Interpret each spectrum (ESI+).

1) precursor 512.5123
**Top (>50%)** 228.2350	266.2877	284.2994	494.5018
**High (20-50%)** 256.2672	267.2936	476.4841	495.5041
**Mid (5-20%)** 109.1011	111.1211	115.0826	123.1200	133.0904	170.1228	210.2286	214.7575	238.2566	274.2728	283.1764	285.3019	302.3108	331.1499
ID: Neutral losses: H2O to 494.5018. Small ions: 109.1011 C8H13+. No confident formula. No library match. Retention time: 12.5 min.

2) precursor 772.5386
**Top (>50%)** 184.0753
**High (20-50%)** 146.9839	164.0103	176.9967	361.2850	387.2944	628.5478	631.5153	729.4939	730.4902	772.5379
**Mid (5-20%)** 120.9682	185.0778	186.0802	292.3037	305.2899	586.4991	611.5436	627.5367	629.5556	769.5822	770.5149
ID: Neutral losses: C3H6 to 730.4902, C2H8NO4P to 631.5153. No confident formula. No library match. Retention time: 12.5 min.

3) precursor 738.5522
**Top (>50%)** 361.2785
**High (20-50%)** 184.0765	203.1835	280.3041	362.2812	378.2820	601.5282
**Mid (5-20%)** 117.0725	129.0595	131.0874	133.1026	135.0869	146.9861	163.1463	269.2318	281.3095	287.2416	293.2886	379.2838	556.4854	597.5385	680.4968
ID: Best ion formula, uncertain: C40H77NNaO9+. This ion alone may not settle the call. Retention time: 12.5 min.

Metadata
Sample origin: Homo sapiens
Instrument: maXis
Study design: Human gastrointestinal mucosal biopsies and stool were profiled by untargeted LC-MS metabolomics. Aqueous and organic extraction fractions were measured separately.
Method: organic extract, maXis
Material: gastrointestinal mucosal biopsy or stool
Study: Human dataset
Tags: Human, Gastrointestinal tract
